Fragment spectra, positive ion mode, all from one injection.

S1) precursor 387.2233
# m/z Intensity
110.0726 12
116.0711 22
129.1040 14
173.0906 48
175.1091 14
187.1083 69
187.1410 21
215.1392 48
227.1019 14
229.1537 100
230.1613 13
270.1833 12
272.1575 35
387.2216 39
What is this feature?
Likely formula C17H30N4O6 ([M+H]+, ion C17H31N4O6+). Confidence 0.83. Retention time: 111 s.

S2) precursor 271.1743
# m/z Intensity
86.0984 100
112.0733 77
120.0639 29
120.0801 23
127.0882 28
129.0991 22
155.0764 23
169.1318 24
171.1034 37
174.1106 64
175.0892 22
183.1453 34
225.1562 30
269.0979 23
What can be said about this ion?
By mass alone: 120.0639 C4H10NO3+. Formula: undetermined. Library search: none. Retention time: 116 s.

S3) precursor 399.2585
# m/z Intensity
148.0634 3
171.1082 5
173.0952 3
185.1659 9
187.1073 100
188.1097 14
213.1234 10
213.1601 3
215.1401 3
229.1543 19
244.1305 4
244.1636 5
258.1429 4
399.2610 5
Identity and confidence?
Ion formula probably C19H35N4O5+. Confidence 0.65. Retention time: 120 s.

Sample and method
Sample origin: Staphylococcus caprae
Instrument: maXis
Extract: methanol
Medium: Tryptic Soy Broth
Material: bacterial culture supernatant extract
Setting: healthy human skin isolate
Data set: Staphylococcus healthy skin isolates
Repository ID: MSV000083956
